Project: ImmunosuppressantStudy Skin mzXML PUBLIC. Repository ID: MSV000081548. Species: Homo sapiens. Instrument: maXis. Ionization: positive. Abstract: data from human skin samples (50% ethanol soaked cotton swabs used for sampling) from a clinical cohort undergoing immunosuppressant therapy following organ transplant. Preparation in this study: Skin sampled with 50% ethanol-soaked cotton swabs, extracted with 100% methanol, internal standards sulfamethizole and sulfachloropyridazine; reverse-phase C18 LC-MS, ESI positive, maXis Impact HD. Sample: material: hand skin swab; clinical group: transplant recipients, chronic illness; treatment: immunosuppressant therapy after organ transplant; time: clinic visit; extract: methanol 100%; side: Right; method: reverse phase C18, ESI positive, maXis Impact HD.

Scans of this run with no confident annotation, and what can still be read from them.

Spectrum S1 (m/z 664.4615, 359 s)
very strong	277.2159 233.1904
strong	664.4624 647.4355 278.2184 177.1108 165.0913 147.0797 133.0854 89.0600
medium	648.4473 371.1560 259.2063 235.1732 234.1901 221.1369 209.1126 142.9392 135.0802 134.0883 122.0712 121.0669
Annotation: Tentatively Oxtoxynol-10, CC(C)(C)CC(C)(C)c1ccc(OCCOCCOCCOCCOCCOCCOCCOCCOCCOCCO)cc1 (C34H62O11, [M+NH4]+).
Annotated peaks: 664.4624 C34H66NO11+ (precursor) | 647.4355 C34H63O11+ loss of NH3 | 371.1560 C14H27O11+ | 277.2159 C18H29O2+ | 259.2063 C18H27O+ | 233.1904 C16H25O+ | 165.0913 C10H13O2+ | 147.0797 C10H11O+ | 135.0802 C9H11O+ | 133.0854 C6H13O3+ | 89.0600 C4H9O2+
Ranked candidates for C34H62O11 [M+NH4]+: 0.54 Oxtoxynol-10, CC(C)(C)CC(C)(C)c1ccc(OCCOCCOCCOCCOCCOCCOCCOCCOCCOCCO)cc1 | 0.10 CCCCCCCCc1ccc(OCCOCCOCCOCCOCCOCCOCCOCCOCCOCCO)cc1 | 0.04 CCCCCC(C)(C)c1ccc(OCCOCCOCCOCCOCCOCCOCCOCCOCCOCCO)cc1 | 0.32 other

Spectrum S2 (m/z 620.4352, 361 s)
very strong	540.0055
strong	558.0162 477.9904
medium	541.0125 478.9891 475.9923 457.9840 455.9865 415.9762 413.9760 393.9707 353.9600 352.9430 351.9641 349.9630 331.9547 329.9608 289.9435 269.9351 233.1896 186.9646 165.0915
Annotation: The ion is C32H62NO10+. This scan alone may not settle the call. Much of the strong signal is not assigned to this ion.

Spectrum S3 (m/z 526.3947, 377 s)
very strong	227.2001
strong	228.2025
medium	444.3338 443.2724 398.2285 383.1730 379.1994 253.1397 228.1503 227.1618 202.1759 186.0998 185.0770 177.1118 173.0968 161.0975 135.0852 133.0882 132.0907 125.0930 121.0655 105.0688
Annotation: By mass alone: 121.0655 C8H9O+.

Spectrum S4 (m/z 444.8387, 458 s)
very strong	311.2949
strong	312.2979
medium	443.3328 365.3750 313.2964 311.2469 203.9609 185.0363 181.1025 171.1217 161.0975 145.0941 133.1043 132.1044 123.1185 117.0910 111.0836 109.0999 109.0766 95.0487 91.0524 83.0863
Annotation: By mass alone: 109.0766 C6H9N2+, 83.0863 C6H11+.

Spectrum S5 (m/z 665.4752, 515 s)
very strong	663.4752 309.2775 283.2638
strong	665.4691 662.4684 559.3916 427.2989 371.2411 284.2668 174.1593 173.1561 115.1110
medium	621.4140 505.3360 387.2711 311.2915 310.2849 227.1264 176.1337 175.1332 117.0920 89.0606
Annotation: By mass alone: 117.0920 C6H13O2+, 89.0606 C4H9O2+. Possible markers: 89.0606 (polyethylene glycol unit).

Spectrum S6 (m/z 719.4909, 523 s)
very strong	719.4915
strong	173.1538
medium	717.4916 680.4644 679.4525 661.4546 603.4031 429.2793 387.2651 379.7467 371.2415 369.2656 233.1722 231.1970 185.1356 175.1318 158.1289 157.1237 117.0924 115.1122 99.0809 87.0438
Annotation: By mass alone: 115.1122 C7H15O+, 99.0809 C6H11O+, 87.0438 C4H7O2+.

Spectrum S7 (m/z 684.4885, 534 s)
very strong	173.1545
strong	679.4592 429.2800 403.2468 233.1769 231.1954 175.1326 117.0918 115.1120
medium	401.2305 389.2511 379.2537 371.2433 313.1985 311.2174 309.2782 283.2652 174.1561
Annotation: By mass alone: 173.1545 C10H21O2+, 117.0918 C6H13O2+.

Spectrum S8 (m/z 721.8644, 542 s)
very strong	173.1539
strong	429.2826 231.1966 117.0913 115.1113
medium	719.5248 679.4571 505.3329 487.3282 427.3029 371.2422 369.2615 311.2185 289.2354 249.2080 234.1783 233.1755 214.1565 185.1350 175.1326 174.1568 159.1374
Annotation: By mass alone: 117.0913 C6H13O2+.

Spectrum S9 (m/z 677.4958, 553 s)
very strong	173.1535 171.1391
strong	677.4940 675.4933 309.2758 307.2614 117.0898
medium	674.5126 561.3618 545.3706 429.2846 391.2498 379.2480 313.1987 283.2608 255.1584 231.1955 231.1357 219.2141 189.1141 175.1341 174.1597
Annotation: Ion formula probably C40H69O8+. This scan alone may not settle the call.

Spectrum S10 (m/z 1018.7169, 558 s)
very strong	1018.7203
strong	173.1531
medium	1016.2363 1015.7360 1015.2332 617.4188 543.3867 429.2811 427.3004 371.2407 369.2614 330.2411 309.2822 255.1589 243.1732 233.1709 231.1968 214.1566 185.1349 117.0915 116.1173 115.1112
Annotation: By mass alone: 117.0915 C6H13O2+.

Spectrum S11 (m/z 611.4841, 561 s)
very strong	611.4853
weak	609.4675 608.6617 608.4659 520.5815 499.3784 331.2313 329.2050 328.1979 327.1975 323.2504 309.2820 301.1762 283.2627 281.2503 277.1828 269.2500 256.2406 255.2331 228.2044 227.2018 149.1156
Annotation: Unassigned.

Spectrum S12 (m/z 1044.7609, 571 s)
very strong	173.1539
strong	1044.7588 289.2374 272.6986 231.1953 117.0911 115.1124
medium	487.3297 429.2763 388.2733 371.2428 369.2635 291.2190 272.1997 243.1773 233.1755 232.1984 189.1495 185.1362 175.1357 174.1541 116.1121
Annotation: By mass alone: 115.1124 C7H15O+.

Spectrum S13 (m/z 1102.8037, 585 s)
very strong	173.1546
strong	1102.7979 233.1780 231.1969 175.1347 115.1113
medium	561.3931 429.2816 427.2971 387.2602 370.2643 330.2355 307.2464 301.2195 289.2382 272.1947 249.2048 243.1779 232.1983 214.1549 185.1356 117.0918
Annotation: By mass alone: 173.1546 C10H21O2+, 117.0918 C6H13O2+.

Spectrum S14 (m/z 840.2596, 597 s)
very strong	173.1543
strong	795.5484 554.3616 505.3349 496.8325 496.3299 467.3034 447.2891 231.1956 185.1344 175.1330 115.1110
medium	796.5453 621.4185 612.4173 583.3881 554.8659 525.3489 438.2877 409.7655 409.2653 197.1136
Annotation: By mass alone: 173.1543 C10H21O2+.
